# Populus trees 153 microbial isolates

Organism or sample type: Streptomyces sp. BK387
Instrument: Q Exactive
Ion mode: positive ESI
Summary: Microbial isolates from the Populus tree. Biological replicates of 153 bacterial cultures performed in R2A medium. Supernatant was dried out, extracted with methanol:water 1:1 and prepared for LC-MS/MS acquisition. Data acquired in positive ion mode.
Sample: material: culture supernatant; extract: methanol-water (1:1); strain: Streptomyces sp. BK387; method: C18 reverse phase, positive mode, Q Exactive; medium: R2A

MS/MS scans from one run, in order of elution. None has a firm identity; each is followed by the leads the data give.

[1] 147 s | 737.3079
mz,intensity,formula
177.076,100,C7H13O5+
127.039,27,C6H7O3+
159.065,21,C7H11O4+
145.050,17,C6H9O4+
129.055,8,C6H9O3+
178.079,5,
Annotation: Ion formula probably C29H53O21+. Confidence 0.77.

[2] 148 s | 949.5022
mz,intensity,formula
399.188,100,
949.500,98,precursor
723.368,45,
456.209,36,
836.415,26,C37H58N9O13+
286.139,20,C12H20N3O5+
494.297,17,
171.076,15,C7H11N2O3+
381.213,14,
666.346,13,
353.219,13,
466.303,12,
551.318,11,
400.191,11,
523.325,9,
438.236,8,
724.372,8,
341.146,7,
155.082,6,C7H11N2O2+
173.092,6,C7H13N2O3+
834.436,5,
143.082,5,C6H11N2O2+
Annotation: Ion formula probably C43H69N10O14+. Confidence 0.53.

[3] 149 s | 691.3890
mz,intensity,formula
391.256,100,C17H35N4O6+
301.140,84,C13H21N2O6+
201.124,75,C9H17N2O3+
283.129,34,C13H19N2O5+
591.372,33,C26H51N6O9+
401.240,27,
191.139,26,C8H19N2O3+
392.259,11,
501.257,10,C22H37N4O9+
691.384,9,precursor
592.375,6,
183.113,6,C9H15N2O2+
302.143,5,
102.092,5,C5H12NO+
165.103,4,C9H13N2O+
319.235,4,C14H31N4O4+
273.145,4,C12H21N2O5+
Annotation: Ion formula probably C30H55N6O12+. This scan alone may not settle the call. Confidence 0.68.

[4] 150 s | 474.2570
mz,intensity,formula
286.140,100,C12H20N3O5+
103.039,82,C4H7O3+
258.145,62,C11H20N3O4+
133.086,51,C6H13O3+
189.124,41,C8H17N2O3+
116.071,36,C5H10NO2+
371.229,24,C17H31N4O5+
241.119,21,C11H17N2O4+
177.112,19,C8H17O4+
201.124,16,C9H17N2O3+
392.182,15,C19H26N3O6+ (loss of CH10N2O2)
131.070,13,C6H11O3+
156.077,13,C6H10N3O2+
147.065,13,C6H11O4+
110.072,12,C5H8N3+
171.077,12,C7H11N2O3+
173.056,12,C6H9N2O4+
240.134,10,C11H18N3O3+
353.219,10,C17H29N4O4+
229.119,10,C10H17N2O4+
129.102,10,C6H13N2O+
175.097,10,C8H15O4+
Annotation: Likely formula C20H35N5O8 ([M+H]+, ion C20H36N5O8+). Confidence 0.84.

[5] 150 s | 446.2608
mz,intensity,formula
103.039,100,C4H7O3+
133.086,75,C6H13O3+
270.134,19,C13H20NO5+
177.112,18,C8H17O4+
147.065,18,C6H11O4+
399.233,17,
131.070,14,C6H11O3+
175.097,11,C8H15O4+
316.139,10,C14H22NO7+
298.129,9,C14H20NO6+
207.123,8,C9H19O5+
429.234,7,C19H33N4O7+ (loss of NH3)
401.229,7,
384.225,7,C17H30N5O5+ (loss of C2H6O2)
191.091,6,C8H15O5+
235.118,6,C10H19O6+
252.123,5,C13H18NO4+
400.235,5,
163.097,5,C7H15O4+
242.066,5,C10H12NO6+
116.071,5,C5H10NO2+
286.148,4,
Annotation: Ion formula probably C19H36N5O7+. This scan alone may not settle the call. Confidence 0.79.

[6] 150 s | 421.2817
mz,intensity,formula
211.144,100,C11H19N2O2+
358.224,23,C21H30N2O3+•
116.071,18,C5H10NO2+
404.230,13,
120.081,13,C8H10N+
129.102,8,C6H13N2O+
308.158,6,
209.129,5,C11H17N2O2+
189.075,5,
375.155,5,
110.071,5,C5H8N3+
212.147,4,
Annotation: Ion formula probably C22H37N4O4+. This scan alone may not settle the call. Confidence 0.73.

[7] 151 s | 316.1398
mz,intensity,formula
214.071,100,C9H12NO5+
232.082,94,C9H14NO6+ (loss of C5H8O)
168.066,63,C8H10NO3+
186.076,37,C8H12NO4+
196.061,13,C9H10NO4+
150.055,8,C8H8NO2+
122.060,7,C7H8NO+
140.071,7,C7H10NO2+
269.150,6,
270.134,6,C13H20NO5+ (loss of CH2O2)
215.075,6,
233.085,5,
298.130,5,C14H20NO6+ (loss of H2O)
Annotation: Likely formula C14H21NO7 ([M+H]+, ion C14H22NO7+). Class: Carboxylic acids and derivatives. Confidence 0.74.

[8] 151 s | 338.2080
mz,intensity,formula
167.154,100,C10H19N2+
223.144,87,C12H19N2O2+
195.149,77,C11H19N2O+
128.071,14,C6H10NO2+
241.155,13,C12H21N2O3+ (loss of C5H7NO)
338.208,6,precursor
224.148,6,
168.158,5,
196.153,5,
Annotation: Likely formula C17H27N3O4 ([M+H]+, ion C17H28N3O4+). Class: Carboxylic acids and derivatives. Confidence 0.89.

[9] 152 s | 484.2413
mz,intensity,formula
145.061,100,C5H9N2O3+
132.102,97,C6H14NO2+
276.156,70,C11H22N3O5+
209.092,63,C10H13N2O3+
189.124,57,C8H17N2O3+
353.146,51,C15H21N4O6+
335.135,49,C15H19N4O5+
278.114,33,C13H16N3O4+
181.097,32,C9H13N2O2+
296.124,30,C13H18N3O5+
307.141,24,C14H19N4O4+
116.071,20,C5H10NO2+
117.066,20,C4H9N2O2+
258.145,15,C11H20N3O4+
231.134,13,C10H19N2O4+
325.151,13,C14H21N4O5+
143.118,12,C7H15N2O+
308.124,12,C14H18N3O5+
194.081,12,C10H12NO3+
191.082,12,C10H11N2O2+
163.072,11,C5H11N2O4+
438.235,10,C20H32N5O6+ (loss of CH2O2)
Annotation: Likely formula C21H33N5O8 ([M+H]+, ion C21H34N5O8+). Confidence 0.79.

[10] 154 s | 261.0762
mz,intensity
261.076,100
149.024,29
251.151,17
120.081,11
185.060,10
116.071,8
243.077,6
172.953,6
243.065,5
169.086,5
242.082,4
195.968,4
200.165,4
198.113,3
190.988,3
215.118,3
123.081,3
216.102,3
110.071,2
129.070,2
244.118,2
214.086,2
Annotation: Precursor loses H2O to 243.065. By mass alone: 129.070 C10H9+, 123.081 C8H11O+, 116.071 C5H10NO2+, 110.071 C5H8N3+. Formula: undetermined. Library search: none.

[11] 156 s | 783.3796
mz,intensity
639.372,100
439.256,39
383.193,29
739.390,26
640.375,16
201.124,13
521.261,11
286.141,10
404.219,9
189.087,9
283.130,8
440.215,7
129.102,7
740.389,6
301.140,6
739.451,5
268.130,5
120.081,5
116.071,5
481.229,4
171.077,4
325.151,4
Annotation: Precursor loses CO2 to 739.390. By mass alone: 129.102 C6H13N2O+. Formula: undetermined. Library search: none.

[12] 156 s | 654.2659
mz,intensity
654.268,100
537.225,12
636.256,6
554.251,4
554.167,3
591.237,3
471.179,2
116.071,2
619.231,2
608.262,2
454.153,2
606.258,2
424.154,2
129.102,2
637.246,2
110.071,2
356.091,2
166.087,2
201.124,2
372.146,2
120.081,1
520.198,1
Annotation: Precursor loses H2O to 636.256, H2O + NH3 to 619.231, CH2O2 to 608.262. By mass alone: 166.087 C9H12NO2+, 129.102 C6H13N2O+, 120.081 C8H10N+, 116.071 C5H10NO2+, 110.071 C5H8N3+. Formula: undetermined. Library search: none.

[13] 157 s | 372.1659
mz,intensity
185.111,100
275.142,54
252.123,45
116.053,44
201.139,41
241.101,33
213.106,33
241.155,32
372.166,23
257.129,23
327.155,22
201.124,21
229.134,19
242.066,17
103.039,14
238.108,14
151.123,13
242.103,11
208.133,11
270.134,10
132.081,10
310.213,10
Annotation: Ion formula C17H26NO8+; adduct and structure open. This scan alone may not settle the call. Some main peaks are unassigned, so the spectrum may be mixed.

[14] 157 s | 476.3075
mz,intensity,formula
133.086,100,C6H13O3+
177.112,28,C8H17O4+
116.071,11,
459.280,7,C20H43O11+ (loss of NH3)
120.081,5,
316.141,4,
201.124,4,
129.102,4,
131.070,4,C6H11O3+
197.129,4,
Annotation: [M+NH4]+ of C20H42O11; probably decaethylene glycol, OCCOCCOCCOCCOCCOCCOCCOCCOCCOCCO or a near isomer. Confidence 0.81.
Structure candidates for C20H42O11 [M+NH4]+, most likely first: decaethylene glycol, OCCOCCOCCOCCOCCOCCOCCOCCOCCOCCO: 0.37; none of these: 0.63

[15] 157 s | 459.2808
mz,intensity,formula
229.119,100,C10H17N2O4+
201.124,78,C9H17N2O3+
243.134,55,C11H19N2O4+
133.086,53,C6H13O3+
314.208,49,C15H28N3O4+
247.130,43,C10H19N2O5+
116.071,39,C5H10NO2+
185.165,36,C10H21N2O+
212.092,35,C10H14NO4+
171.149,32,C9H19N2O+
197.129,29,C10H17N2O2+
129.102,25,C6H13N2O+
132.102,25,C6H14NO2+
199.145,24,C10H19N2O2+
184.097,21,C9H14NO3+
311.161,21,C15H23N2O5+
110.071,20,C5H8N3+
369.201,19,C18H29N2O6+ (loss of C3H10N2O)
120.081,18,C8H10N+
213.124,18,C10H17N2O3+
234.023,17,C5H6N4O7+•
102.055,17,C4H8NO2+
Annotation: Ion formula probably C21H39N4O7+. Confidence 0.54.

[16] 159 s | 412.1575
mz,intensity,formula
412.158,100,precursor
228.121,26,C9H19NNaO4+
299.074,11,C11H16NaO8+
368.169,4,C16H27NNaO7+ (loss of CO2)
116.071,3,C5H10NO2+
235.108,2,
322.213,2,
229.125,2,
120.081,1,C8H10N+
267.098,1,
199.181,1,
129.102,1,
Annotation: Likely formula C17H27NO9 ([M+Na]+, ion C17H27NNaO9+). Another ion of the same compound would help confirm this. Confidence 0.89.

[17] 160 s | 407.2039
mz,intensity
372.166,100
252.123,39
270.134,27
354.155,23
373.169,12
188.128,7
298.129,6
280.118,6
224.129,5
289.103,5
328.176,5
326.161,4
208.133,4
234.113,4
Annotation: Formula: undetermined. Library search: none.

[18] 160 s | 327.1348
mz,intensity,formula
152.071,100,C8H10NO2+
120.081,70,C8H10N+
327.134,56,precursor
299.140,41,C17H19N2O3+ (loss of CO)
205.097,33,C11H13N2O2+
254.118,32,C16H16NO2+ (loss of C2H3NO2)
229.155,21,
220.097,20,C12H14NO3+
220.065,15,
264.087,13,
222.044,12,
123.044,8,C7H7O2+
280.166,7,
169.134,7,
183.149,7,
210.076,6,C10H12NO4+
215.139,6,
282.098,6,
309.145,6,
266.103,5,
211.108,5,C10H15N2O3+
116.071,5,C5H10NO2+
Annotation: Likely formula C18H18N2O4 ([M+H]+, ion C18H19N2O4+). Class: Carboxylic acids and derivatives. Confidence 0.87.
Structure candidates for C18H18N2O4 [M+H]+, most likely first: O=C1NC(Cc2ccc(O)c(O)c2)C(=O)NC1Cc1ccccc1: 0.43; none of these: 0.57

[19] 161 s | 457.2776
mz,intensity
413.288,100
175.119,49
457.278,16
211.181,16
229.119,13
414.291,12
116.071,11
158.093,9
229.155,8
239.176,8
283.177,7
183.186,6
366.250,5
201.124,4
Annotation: Precursor loses CO2 to 413.288. By mass alone: 158.093 C6H12N3O2+, 116.071 C5H10NO2+. Candidate ion formulas, none certain: C20H37N6O6+ (score 0.13, explains 92%). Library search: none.

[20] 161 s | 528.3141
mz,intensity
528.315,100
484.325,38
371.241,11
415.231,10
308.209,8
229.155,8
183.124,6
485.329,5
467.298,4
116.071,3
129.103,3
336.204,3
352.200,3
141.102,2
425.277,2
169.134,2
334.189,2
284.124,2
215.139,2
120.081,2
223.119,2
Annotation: Precursor loses CO2 to 484.325. By mass alone: 169.134 C9H17N2O+, 141.102 C7H13N2O+, 129.103 C6H13N2O+, 116.071 C5H10NO2+. Formula: undetermined. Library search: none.

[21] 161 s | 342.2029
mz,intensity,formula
118.086,100,C5H12NO2+
197.129,90,C10H17N2O2+
183.149,76,C10H19N2O+
211.144,27,C11H19N2O2+
129.066,15,C5H9N2O2+
229.155,13,C11H21N2O3+
225.123,6,C11H17N2O3+
245.186,6,C12H25N2O3+ (loss of C4H3NO2)
116.071,6,C5H10NO2+
198.132,5,
Annotation: Ion formula probably C16H28N3O5+. This scan alone may not settle the call. Confidence 0.82.

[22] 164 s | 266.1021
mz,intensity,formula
120.081,100,C8H10N+ phenylalanine immonium
202.086,44,C12H12NO2+ (loss of CH2O2 + H2O)
166.086,34,C9H12NO2+ (*NC(Cc1ccccc1)C(=O)O)
220.097,12,C12H14NO3+ (loss of CH2O2)
248.092,10,C13H14NO4+ (loss of H2O)
101.023,10,C4H5O3+ (*C(=O)CCC(=O)O)
230.081,7,C13H12NO3+ (loss of 2 H2O)
121.084,5,
Annotation: Likely N-succinyl-phenylalanine, O=C(O)CCC(=O)NC(Cc1ccccc1)C(=O)O (C13H15NO5, [M+H]+). Class: Carboxylic acids and derivatives. Confidence 0.74.
Structure candidates for C13H15NO5 [M+H]+, most likely first: N-succinyl-phenylalanine, O=C(O)CCC(=O)NC(Cc1ccccc1)C(=O)O: 0.74; none of these: 0.26
